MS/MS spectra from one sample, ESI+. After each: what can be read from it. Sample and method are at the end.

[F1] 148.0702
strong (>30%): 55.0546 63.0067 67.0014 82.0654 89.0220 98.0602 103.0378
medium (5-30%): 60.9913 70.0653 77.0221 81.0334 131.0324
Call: Ion formula probably C6H12NOS+. What was isolated is the M+2 isotope of that ion. The spectrum may be mixed. RT = 74 s Energy setting: 30.

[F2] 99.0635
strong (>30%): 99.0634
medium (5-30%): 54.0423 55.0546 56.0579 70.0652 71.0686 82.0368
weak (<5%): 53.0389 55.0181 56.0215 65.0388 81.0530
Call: Composition C5H8NO+; not identified further. What was isolated is the M+1 isotope of that ion. RT = 74 s Energy setting: 30.

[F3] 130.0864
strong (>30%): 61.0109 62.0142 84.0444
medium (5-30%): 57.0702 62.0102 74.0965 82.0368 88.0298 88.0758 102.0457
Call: Likely formula C6H11NO2 ([M+H]+, ion C6H12NO2+). The spectrum may be mixed. RT = 72 s Energy setting: 30.
Annotated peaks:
57.0702 C4H9+ loss of C2H3NO2
74.0965 C4H12N+ loss of C2O2
84.0444 C4H6NO+ loss of C2H6O
88.0758 C4H10NO+ loss of C2H2O

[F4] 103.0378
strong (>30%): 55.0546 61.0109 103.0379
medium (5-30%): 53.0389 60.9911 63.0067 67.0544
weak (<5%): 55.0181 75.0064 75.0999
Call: Neutral losses: C3H6 to 60.9911. Small ions: 55.0546 C4H7+, 53.0389 C4H5+. No formula scored well. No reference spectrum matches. RT = 74 s Energy setting: 30.

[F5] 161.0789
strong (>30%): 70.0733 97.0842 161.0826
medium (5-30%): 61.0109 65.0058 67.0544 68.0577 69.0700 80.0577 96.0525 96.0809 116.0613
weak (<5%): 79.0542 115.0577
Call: Ion formula probably C10H10NO+. What was isolated is the M+1 isotope of that ion. The spectrum may be mixed. RT = 72 s Energy setting: 30.

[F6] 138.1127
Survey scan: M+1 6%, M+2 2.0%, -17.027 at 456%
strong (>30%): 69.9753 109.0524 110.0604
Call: Ion formula probably C5H16NO3+. Another ion of the same compound would help confirm this. RT = 70 s Energy setting: 30.

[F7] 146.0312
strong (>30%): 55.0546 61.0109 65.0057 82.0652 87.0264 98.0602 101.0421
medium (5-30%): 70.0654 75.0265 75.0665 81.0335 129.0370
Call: Small ions: 81.0335 C5H5O+. No formula scored well. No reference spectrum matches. The spectrum may be mixed. RT = 74 s Energy setting: 30.

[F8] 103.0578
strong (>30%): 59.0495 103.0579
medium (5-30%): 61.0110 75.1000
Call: Ion formula probably C5H11S+. The call may need more than this one scan. The spectrum may be mixed. RT = 70 s Energy setting: 30.

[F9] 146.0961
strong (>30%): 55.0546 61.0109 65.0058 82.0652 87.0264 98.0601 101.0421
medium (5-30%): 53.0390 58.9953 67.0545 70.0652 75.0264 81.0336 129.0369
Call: Small ions: 70.0652 C4H8N+, 67.0545 C5H7+, 55.0546 C4H7+, 53.0390 C4H5+. Commonly read as 70.0652 (proline immonium), though other structures fit. No formula scored well. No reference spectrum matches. The spectrum may be mixed. RT = 74 s Energy setting: 30.

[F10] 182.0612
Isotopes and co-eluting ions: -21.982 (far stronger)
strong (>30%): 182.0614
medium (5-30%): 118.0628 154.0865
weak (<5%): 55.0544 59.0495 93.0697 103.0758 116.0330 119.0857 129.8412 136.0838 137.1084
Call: Tentatively 6-methylsulfinylhexanenitrile, C[S+]([O-])CCCCCC#N (C7H13NOS, [M+Na]+). RT = 72 s Energy setting: 30.

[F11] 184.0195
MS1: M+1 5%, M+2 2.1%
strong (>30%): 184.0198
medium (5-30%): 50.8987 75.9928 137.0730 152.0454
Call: Composition C6H11KNOS+; not identified further. Another ion of the same compound would help confirm this. RT = 73 s Energy setting: 30.

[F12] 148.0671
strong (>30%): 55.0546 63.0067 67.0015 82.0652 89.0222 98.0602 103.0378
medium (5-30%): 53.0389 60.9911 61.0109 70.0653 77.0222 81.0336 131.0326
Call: Small ions: 70.0653 C4H8N+. Commonly read as 70.0653 (proline immonium), though other structures fit. No formula scored well. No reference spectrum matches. The spectrum may be mixed. RT = 74 s Energy setting: 30.

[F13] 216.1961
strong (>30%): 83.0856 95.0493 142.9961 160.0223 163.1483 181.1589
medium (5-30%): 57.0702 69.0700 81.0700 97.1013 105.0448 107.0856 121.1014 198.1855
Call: Ion formula probably C12H26NO2+. The spectrum may be mixed. RT = 70 s Energy setting: 30.
Annotated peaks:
57.0702 C4H9+
69.0700 C5H9+
81.0700 C6H9+
83.0856 C6H11+
95.0493 C6H7O+
97.1013 C7H13+
107.0856 C8H11+
121.1014 C9H13+ loss of C3H13NO2
163.1483 C12H19+ loss of 2 H2O + NH3
181.1589 C12H21O+ loss of H2O + NH3
198.1855 C12H24NO+ loss of H2O

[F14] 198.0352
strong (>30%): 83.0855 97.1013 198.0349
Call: Tentatively 6-methylsulfinylhexanenitrile, C[S+]([O-])CCCCCC#N (C7H13NOS, [M+K]+). Another ion of the same compound would help confirm this. The spectrum may be mixed. RT = 72 s Energy setting: 30.
Annotated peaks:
83.0855 C6H11+
97.1013 C7H13+
198.0349 C7H13KNOS+ precursor

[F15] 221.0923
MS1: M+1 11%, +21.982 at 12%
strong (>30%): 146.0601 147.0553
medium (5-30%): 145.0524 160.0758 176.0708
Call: Tentatively 2-(1-methoxy-2-oxo-3H-indol-3-yl)acetamide, CON1C(=O)C(CC(N)=O)c2ccccc21 (C11H12N2O3, [M+H]+). RT = 73 s Energy setting: 30.
Annotated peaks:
145.0524 C9H7NO+•
146.0601 C9H8NO+ loss of C2H5NO2
147.0553 C8H7N2O+ loss of C3H6O2
160.0758 C10H10NO+ loss of CH3NO2
176.0708 C10H10NO2+ loss of CH3NO
Ranked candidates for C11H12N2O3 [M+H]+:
2-(1-methoxy-2-oxo-3H-indol-3-yl)acetamide, CON1C(=O)C(CC(N)=O)c2ccccc21 0.56
none of these 0.44

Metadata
Organism: Arabidopsis thaliana
Acquired on: Thermo Q Exactive HF hybrid Orbitrap
This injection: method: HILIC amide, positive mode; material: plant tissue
Data set: Arabidopsis Nit1 knockout metabolomics
Repository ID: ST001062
